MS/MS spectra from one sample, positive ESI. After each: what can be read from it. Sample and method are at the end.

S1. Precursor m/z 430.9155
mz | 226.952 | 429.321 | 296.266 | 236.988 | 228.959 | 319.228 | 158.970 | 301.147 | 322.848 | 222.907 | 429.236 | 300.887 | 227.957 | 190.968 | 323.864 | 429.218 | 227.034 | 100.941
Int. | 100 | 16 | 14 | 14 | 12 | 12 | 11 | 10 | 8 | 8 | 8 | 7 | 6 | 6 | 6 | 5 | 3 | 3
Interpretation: Likely inorganic or metal-containing ion. A better scan would help confirm this. RT 9.7 min.

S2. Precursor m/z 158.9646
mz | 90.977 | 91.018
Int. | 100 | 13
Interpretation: Likely salt cluster ion: C2H2O4Na3+. A better scan would help confirm this. RT 9.8 min.

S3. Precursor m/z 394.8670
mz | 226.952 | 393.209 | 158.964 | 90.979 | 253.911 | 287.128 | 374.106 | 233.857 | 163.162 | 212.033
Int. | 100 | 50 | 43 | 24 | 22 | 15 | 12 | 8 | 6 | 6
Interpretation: Likely inorganic or metal-containing ion. RT 9.8 min.

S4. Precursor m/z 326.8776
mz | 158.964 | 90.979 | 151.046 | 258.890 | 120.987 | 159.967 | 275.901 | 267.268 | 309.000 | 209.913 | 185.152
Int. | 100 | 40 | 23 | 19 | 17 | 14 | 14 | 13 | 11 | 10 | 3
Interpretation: Likely salt cluster ion: C2H4O4Cl2F3Na3K+. A better scan would help confirm this. RT 9.9 min.

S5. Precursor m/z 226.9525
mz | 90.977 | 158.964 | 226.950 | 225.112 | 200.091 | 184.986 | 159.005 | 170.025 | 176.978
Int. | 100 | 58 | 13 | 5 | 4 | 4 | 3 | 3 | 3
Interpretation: Likely salt cluster ion: C3HO4F3Na3+. RT 9.9 min.

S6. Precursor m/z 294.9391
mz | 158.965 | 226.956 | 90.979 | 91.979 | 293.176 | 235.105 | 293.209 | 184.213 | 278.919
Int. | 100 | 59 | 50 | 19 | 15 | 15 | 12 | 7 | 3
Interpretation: Likely salt cluster ion: C4O4F6Na3+. RT 9.9 min.

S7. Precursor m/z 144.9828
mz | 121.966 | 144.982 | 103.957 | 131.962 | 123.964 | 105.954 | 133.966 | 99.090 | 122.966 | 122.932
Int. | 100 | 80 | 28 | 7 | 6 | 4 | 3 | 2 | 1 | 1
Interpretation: Likely inorganic or metal-containing ion. RT 10.0 min.

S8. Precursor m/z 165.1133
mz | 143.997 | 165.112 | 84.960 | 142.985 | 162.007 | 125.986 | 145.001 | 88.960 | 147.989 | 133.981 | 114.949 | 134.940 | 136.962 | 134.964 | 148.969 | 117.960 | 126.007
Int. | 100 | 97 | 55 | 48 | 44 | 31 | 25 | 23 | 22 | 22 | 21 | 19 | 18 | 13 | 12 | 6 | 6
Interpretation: Best ion formula, uncertain: C8H13N4+. A better scan would help confirm this. Much of the strong signal is not assigned to this ion. RT 10.0 min.

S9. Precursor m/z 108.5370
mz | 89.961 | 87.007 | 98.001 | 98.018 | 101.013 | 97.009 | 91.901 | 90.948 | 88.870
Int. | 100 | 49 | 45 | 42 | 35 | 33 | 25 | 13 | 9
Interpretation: Likely inorganic or metal-containing ion. A better scan would help confirm this. RT 10.0 min.

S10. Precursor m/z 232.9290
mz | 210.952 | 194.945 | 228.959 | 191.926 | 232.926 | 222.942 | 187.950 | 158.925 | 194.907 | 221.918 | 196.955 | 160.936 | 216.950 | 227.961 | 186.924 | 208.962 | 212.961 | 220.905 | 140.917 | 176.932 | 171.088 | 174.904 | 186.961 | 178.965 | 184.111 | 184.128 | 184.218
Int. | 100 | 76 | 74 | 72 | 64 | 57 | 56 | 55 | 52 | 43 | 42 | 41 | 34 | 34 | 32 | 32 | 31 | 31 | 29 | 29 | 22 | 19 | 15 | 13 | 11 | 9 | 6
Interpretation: Best ion formula, uncertain: C4H3NaO6PS+. Another ion of the same compound would help confirm this. Much of the strong signal is not assigned to this ion. RT 10.0 min.

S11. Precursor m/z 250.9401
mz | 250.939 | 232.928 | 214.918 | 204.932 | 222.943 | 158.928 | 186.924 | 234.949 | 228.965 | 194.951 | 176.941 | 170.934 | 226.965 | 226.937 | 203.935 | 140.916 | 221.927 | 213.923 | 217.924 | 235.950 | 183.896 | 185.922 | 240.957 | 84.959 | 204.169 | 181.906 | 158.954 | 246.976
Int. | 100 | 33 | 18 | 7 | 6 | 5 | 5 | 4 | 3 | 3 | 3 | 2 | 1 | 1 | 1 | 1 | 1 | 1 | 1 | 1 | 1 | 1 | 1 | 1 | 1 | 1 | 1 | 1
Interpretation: Likely inorganic or metal-containing ion. RT 10.0 min.

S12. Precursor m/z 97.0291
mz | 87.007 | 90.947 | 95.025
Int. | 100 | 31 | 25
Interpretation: Best ion formula, uncertain: C5H5O2+. A better scan would help confirm this. RT 10.0 min.

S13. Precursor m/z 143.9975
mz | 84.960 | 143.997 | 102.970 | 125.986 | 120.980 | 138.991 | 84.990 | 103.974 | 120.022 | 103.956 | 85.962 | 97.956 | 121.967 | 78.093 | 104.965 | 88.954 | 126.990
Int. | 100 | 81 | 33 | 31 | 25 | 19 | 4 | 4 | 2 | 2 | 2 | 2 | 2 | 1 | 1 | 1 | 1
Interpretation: Likely inorganic or metal-containing ion. RT 10.0 min.

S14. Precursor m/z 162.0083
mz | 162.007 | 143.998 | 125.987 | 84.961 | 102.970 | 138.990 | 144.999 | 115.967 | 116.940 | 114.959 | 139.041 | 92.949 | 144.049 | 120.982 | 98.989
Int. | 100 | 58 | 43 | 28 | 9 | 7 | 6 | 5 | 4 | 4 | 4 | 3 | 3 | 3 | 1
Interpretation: Likely inorganic or metal-containing ion. RT 10.0 min.

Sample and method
Sample origin: Homo sapiens
Mass spectrometer: maXis
Sample metadata: clinical group: healthy; method: C18 reverse phase, ESI positive, maXis; extract: ethanol-water 1:1; material: facial skin swab
Title: Shiseido skin samples
